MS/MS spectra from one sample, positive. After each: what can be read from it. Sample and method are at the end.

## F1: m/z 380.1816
72.081 31 C4H10N+
103.054 6 C8H7+
120.081 100 C8H10N+
127.086 7 C6H11N2O+
142.086 8 C7H12NO2+
152.070 4 C8H10NO2+
166.086 6 C9H12NO2+
169.097 4
187.107 33 C8H15N2O3+ (C10H11NO3 lost)
215.102 8 C9H15N2O4+ (C9H11NO2 lost)
217.097 9 C12H13N2O2+ (C6H13NO4 lost)
233.112 4
235.108 12 C12H15N2O3+ (C6H11NO3 lost)
263.102 11 C13H15N2O4+ (C5H11NO2 lost)
Call: [M+H]+ of C18H25N3O6; a weak lead is Phe-Asp-Val, CC(C)C(NC(=O)C(CC(=O)O)NC(=O)C(N)Cc1ccccc1)C(=O)O or something close to it. Class: Carboxylic acids and derivatives. RT = 3.9 min.
Chance of each structure for C18H25N3O6 [M+H]+: Phe-Asp-Val, CC(C)C(NC(=O)C(CC(=O)O)NC(=O)C(N)Cc1ccccc1)C(=O)O (0.69); other (0.31)

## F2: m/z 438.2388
72.081 25 C4H10N+
91.054 8 C7H7+
119.049 29 C8H7O+
147.044 100 C9H7O2+
204.102 41 C12H14NO2+
292.201 24 C16H26N3O2+ (C9H6O2 lost)
438.238 21 C25H32N3O4+ precursor
Call: Tentatively Dicoumaroyl Spermidine, O=C(C=Cc1ccc(O)cc1)NCCCCNCCCNC(=O)C=Cc1ccc(O)cc1 (C25H31N3O4, [M+H]+). RT = 4.0 min.
Chance of each structure for C25H31N3O4 [M+H]+: Dicoumaroyl Spermidine, O=C(C=Cc1ccc(O)cc1)NCCCCNCCCNC(=O)C=Cc1ccc(O)cc1 (0.52); O=C1CC(c2ccc(O)cc2)NCCCN(C(=O)C=Cc2ccc(O)cc2)CCCCN1 (0.09); O=C1CC(c2ccc(O)cc2)NCCCCN(C(=O)C=Cc2ccc(O)cc2)CCCN1 (in silico) (0.03); other (0.36)

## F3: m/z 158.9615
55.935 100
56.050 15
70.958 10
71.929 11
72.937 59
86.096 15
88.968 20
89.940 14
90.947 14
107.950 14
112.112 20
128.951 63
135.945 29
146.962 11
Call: Likely inorganic or metal-containing ion. RT = 4.0 min

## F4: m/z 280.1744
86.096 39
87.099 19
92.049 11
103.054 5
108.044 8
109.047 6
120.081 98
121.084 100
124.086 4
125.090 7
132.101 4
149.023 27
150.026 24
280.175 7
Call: Tentative composition C15H23N2O3+. Class: Carboxylic acids and derivatives. The selected precursor is its M+1 isotope peak. RT = 4.0 min

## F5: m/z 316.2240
69.070 7 C5H9+
81.070 21 C6H9+
86.096 100 C5H12N+
95.085 9 C7H11+
108.044 9 C6H6NO+
121.101 13 C9H13+ (C6H17N3O4 lost)
123.117 12 C9H15+ (C6H15N3O4 lost)
139.112 14 C9H15O+ (C6H15N3O3 lost)
140.115 7
157.133 54 C8H17N2O+ (C7H13NO3 lost)
185.128 21 C9H17N2O2+ (C6H13NO2 lost)
203.127 16 C10H19O4+ (C5H11N3 lost)
204.131 11
271.033 7
Call: Likely formula C15H29N3O4 ([M+H]+, ion C15H30N3O4+). RT = 4.1 min

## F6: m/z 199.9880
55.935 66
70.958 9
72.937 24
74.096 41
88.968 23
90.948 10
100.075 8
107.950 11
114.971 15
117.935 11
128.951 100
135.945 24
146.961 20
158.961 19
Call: Likely inorganic or metal-containing ion. RT = 4.2 min

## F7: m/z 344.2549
55.054 3
72.081 57 C4H10N+
78.018 4
86.096 100 C5H12N+
121.130 4
146.138 3
185.150 6
185.165 45 C10H21N2O+ (C7H13NO3 lost)
213.159 21 C11H21N2O2+ (C6H13NO2 lost)
254.108 4
282.766 4
293.709 4
Call: [M+H]+ of C17H33N3O4; a weak lead is Val-Leu-Ile, CCC(C)C(NC(=O)C(CC(C)C)NC(=O)C(N)C(C)C)C(=O)O or something close to it. Class: Polypeptides. RT = 4.2 min.
Chance of each structure for C17H33N3O4 [M+H]+: Val-Ile-Ile, CCC(C)C(NC(=O)C(NC(=O)C(N)C(C)C)C(C)CC)C(=O)O (0.06); Val-Ile-Leu, CCC(C)C(NC(=O)C(N)C(C)C)C(=O)NC(CC(C)C)C(=O)O (0.04); Val-Leu-Ile, CCC(C)C(NC(=O)C(CC(C)C)NC(=O)C(N)C(C)C)C(=O)O (0.03); other (0.87)

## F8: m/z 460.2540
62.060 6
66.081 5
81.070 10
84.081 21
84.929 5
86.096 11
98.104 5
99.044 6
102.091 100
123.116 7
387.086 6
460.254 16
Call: Tentative formulas, best first: C22H38NO9+ (score 0.83, explains 76%). Assuming C22H38NO9+: assigned ions: 123.116 C9H15+, 99.044 C5H7O2+, 81.070 C6H9+. RT = 4.2 min

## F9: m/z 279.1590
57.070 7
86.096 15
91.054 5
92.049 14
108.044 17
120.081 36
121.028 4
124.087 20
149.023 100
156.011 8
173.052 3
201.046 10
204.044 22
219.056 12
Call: Small ions: 124.087 C6H10N3+, 120.081 C8H10N+, 92.049 C6H6N+, 91.054 C7H7+, 86.096 C5H12N+, 57.070 C4H9+. Often a marker: 120.081 (phenylalanine immonium), 86.096 (leucine or isoleucine immonium); isomers are possible. RT = 4.2 min

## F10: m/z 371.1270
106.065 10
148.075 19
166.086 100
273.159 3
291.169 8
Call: Tentative formulas, best first: C16H23N2O6S+ (score 0.80, explains 85%). If right, neutral C16H22N2O6S, [M+H]+. Assuming C16H23N2O6S+: peaks explained: 291.169 C16H23N2O3+, 166.086 C9H12NO2+, 148.075 C9H10NO+, 106.065 C7H8N+. RT = 4.3 min

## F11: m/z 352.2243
121.028 9 C7H5O2+
124.075 21 C7H10NO+
126.091 7 C7H12NO+
136.075 40 C8H10NO+
138.091 50 C8H12NO+
152.070 19 C8H10NO2+
164.070 100 C9H10NO2+ (C9H20N2O2 lost)
166.086 6 C9H12NO2+ (C9H18N2O2 lost)
170.081 6 C8H12NO3+ (C10H18N2O lost)
182.081 18 C9H12NO3+ (C9H18N2O lost)
184.097 5 C9H14NO3+ (C9H16N2O lost)
274.091 8
289.154 13 C16H21N2O3+ (C2H9NO lost)
307.165 15 C16H23N2O4+ (C2H7N lost)
Call: Tentative composition C18H30N3O4+. RT = 4.3 min

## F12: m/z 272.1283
61.004 6
81.111 8
111.044 74 C6H7O2+ (C10H11NO lost)
121.101 11 C9H13+ (C7H5NO3 lost)
139.113 9
167.106 36 C10H15O2+ (C6H3NO lost)
198.091 14 C13H12NO+ (C3H6O2 lost)
209.117 10
240.140 9
255.122 23
272.127 100 C16H18NO3+ precursor
Call: Tentative composition C16H18NO3+. RT = 4.4 min

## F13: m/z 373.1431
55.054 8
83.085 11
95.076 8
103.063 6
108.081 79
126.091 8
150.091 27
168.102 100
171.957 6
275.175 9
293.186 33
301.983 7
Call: Tentative formulas, best first: C16H25N2O6S+ (score 0.14, explains 89%). Losses from the precursor: SO3 to 293.186. Small ions: 168.102 C9H14NO2+, 150.091 C9H12NO+, 126.091 C7H12NO+, 108.081 C7H10N+, 83.085 C6H11+, 55.054 C4H7+. RT = 4.4 min

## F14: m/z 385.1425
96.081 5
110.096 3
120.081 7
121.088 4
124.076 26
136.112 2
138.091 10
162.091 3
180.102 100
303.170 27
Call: Tentative formulas, best first: C17H25N2O6S+ (score 0.77, explains 100%). If right, neutral C17H24N2O6S, [M+H]+. Assuming C17H25N2O6S+: assigned ions: 303.170 C17H23N2O3+, 180.102 C10H14NO2+, 138.091 C8H12NO+, 124.076 C7H10NO+, 120.081 C8H10N+, 96.081 C6H10N+. RT = 4.4 min

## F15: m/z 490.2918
72.081 74 C4H10N+
137.060 100 C8H9O2+
139.865 7
179.070 11 C10H11O3+
250.143 51 C14H20NO3+
267.169 22 C14H23N2O3+
279.045 8
286.231 7
328.668 7
374.002 8
445.231 27
Call: Tentative composition C26H40N3O6+. RT = 4.5 min

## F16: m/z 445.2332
71.021 3
72.081 78 C4H10N+
87.917 3
137.060 100 C8H9O2+
179.070 19 C10H11O3+
191.036 4
234.235 4
249.158 6
250.143 44 C14H20NO3+ (C10H13NO3 lost)
267.170 24 C14H23N2O3+ (C10H10O3 lost)
426.755 4
445.232 15 C24H33N2O6+ precursor
Call: Tentatively JBIR-94, COc1cc(CCC(=O)NCCCCNC(=O)CCc2ccc(O)c(OC)c2)ccc1O (C24H32N2O6, [M+H]+). Class: Phenols. RT = 4.5 min.
Chance of each structure for C24H32N2O6 [M+H]+: JBIR-94, COc1cc(CCC(=O)NCCCCNC(=O)CCc2ccc(O)c(OC)c2)ccc1O (0.68); other (0.32)

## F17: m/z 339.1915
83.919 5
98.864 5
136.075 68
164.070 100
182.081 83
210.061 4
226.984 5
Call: Tentative formulas, best first: C17H27N2O5+ (score 0.77, explains 76%). If right, neutral C17H26N2O5, [M+H]+. Assuming C17H27N2O5+: assigned ions: 182.081 C9H12NO3+, 164.070 C9H10NO2+, 136.075 C8H10NO+. RT = 4.6 min

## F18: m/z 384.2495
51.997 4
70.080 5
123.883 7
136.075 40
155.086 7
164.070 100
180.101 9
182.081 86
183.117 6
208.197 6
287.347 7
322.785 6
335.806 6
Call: Tentative formulas, best first: C19H34N3O5+ (score 0.79, explains 67%). If right, neutral C19H33N3O5, [M+H]+. Assuming C19H34N3O5+: assigned ions: 183.117 C14H15+, 182.081 C9H12NO3+, 180.101 C10H14NO2+, 164.070 C9H10NO2+, 155.086 C12H11+, 136.075 C8H10NO+. RT = 4.6 min

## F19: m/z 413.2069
55.933 3
70.065 25 C4H8N+
70.090 5
85.039 4 C3H5N2O+
98.060 33 C5H8NO+
138.046 5
142.087 6 C7H12NO2+
144.022 5
198.088 5
272.128 100 C16H18NO3+ (C7H11NO2 lost)
335.685 4
413.208 8 C23H29N2O5+ precursor
Call: Tentative composition C23H29N2O5+. RT = 4.6 min

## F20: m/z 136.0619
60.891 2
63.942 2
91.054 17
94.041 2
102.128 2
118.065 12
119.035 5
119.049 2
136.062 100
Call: The ion is C5H6N5+. RT = 4.7 min

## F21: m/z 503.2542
77.039 7 C6H5+
79.054 8 C6H7+
94.065 19 C6H8N+
107.049 79 C7H7O+
138.091 100 C8H12NO+
154.086 17 C8H12NO2+
168.170 6
200.107 7 C13H14NO+
203.149 5
212.107 7 C14H14NO+
260.127 12 C15H18NO3+
272.128 89 C16H18NO3+
366.170 33 C22H24NO4+ (C8H11NO lost)
Call: Tentative composition C30H35N2O5+. RT = 4.7 min

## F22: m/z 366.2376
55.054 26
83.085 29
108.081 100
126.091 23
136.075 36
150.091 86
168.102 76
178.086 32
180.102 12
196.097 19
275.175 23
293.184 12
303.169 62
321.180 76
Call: Tentative formulas, best first: C19H32N3O4+ (score 0.21, explains 87%). Losses from the precursor: C2H7N to 321.180, C3H9NO2 to 275.175. Small ions: 150.091 C9H12NO+, 136.075 C8H10NO+, 126.091 C7H12NO+, 108.081 C7H10N+, 83.085 C6H11+, 55.054 C4H7+. Often a marker: 136.075 (tyrosine immonium); isomers are possible. RT = 4.8 min

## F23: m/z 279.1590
57.070 5 C4H9+
91.054 3
92.049 7
93.090 3
108.044 8
121.028 5 C7H5O2+ (C9H18O2 lost)
124.087 11
149.023 100 C8H5O3+ (C8H18O lost)
156.011 4
173.051 3
191.005 2
201.047 9
204.043 9
219.056 13
Call: Likely Dibutyl phthalate, CCCCOC(=O)c1ccccc1C(=O)OCCCC or a close isomer (C16H22O4, [M+H]+). Class: Benzene and substituted derivatives. RT = 4.8 min.
Chance of each structure for C16H22O4 [M+H]+: Dibutyl phthalate, CCCCOC(=O)c1ccccc1C(=O)OCCCC (0.75); Diisobutyl phthalate, CC(C)COC(=O)c1ccccc1C(=O)OCC(C)C (0.06); other (0.19)

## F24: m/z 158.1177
55.935 19
56.050 54 C3H6N+ (C5H10O2 lost)
69.070 19 C5H9+ (C3H7NO2 lost)
70.065 12 C4H8N+ (C4H8O2 lost)
72.937 8
86.096 53 C5H12N+ (C3H4O2 lost)
102.055 32 C4H8NO2+ (C4H8 lost)
112.076 5 C6H10NO+ (C2H6O lost)
112.112 100 C7H14N+ (CH2O2 lost)
128.951 11
130.123 6 C7H16NO+ (CO lost)
135.945 6
146.961 6
158.117 12 C8H16NO2+ precursor
Call: Likely formula C8H15NO2 ([M+H]+, ion C8H16NO2+). RT = 4.9 min.
Chance of each structure for C8H15NO2 [M+H]+: 2-(ethenylamino)-4-methylpentanoic acid, C=CNC(CC(C)C)C(=O)O (0.13); 2-methyl-4-(2-methylpropyl)-1,3-oxazolidin-5-one, CC(C)CC1NC(C)OC1=O (0.04); other (0.83)

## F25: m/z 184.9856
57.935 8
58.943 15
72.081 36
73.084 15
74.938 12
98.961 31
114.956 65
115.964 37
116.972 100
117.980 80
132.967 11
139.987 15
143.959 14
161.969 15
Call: Likely inorganic or metal-containing ion. RT = 5.0 min

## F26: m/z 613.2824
81.070 13 C6H9+
93.070 16 C7H9+
95.085 12 C7H11+
105.070 26 C8H9+
107.085 14 C8H11+
119.085 19 C9H11+
126.022 100 C2H8NO3S+
145.101 13 C11H13+
157.101 20 C12H13+
159.117 12 C12H15+
199.147 13 C15H19+
209.132 27
462.267 47
480.276 23
Call: [M+NH4]+ of C26H45NO10S2; a weak lead is 3-Sulfocholyltaurine, CC(CCC(=O)NCCS(=O)(=O)O)C1CCC2C3C(O)CC4CC(OS(=O)(=O)O)CCC4(C)C3CC(O)C12C or something close to it. Class: Steroids and steroid derivatives. RT = 5.0 min.
Chance of each structure for C26H45NO10S2 [M+NH4]+: 3-Sulfocholyltaurine, CC(CCC(=O)NCCS(=O)(=O)O)C1CCC2C3C(O)CC4CC(OS(=O)(=O)O)CCC4(C)C3CC(O)C12C (0.26); CC(CCC(=O)NCCS(=O)(=O)O)C1CCC2C3C(OS(=O)(=O)O)CC4CC(O)CCC4(C)C3CC(O)C12C (0.16); other (0.58)

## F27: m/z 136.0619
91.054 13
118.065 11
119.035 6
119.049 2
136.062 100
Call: The ion is C5H6N5+. RT = 5.3 min

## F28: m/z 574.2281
75.940 6
105.033 100 C7H5O+
107.049 39 C7H7O+
165.045 8
227.934 7
267.085 21
294.815 7
543.926 8
Call: Likely formula C29H32O11 ([M+NH4]+, ion C29H36NO11+). RT = 5.3 min

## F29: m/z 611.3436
120.080 5 C8H10N+
121.089 2
124.075 10 C7H10NO+
136.112 3
138.091 6 C8H12NO+
162.091 3
164.070 3
180.102 100 C10H14NO2+
303.170 11 C17H23N2O3+
Call: Tentative composition C33H47N4O7+. Class: Tetrapyrroles and derivatives. RT = 5.3 min

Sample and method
Organism or sample type: Mus musculus
Mass spectrometer: Q Exactive
Project: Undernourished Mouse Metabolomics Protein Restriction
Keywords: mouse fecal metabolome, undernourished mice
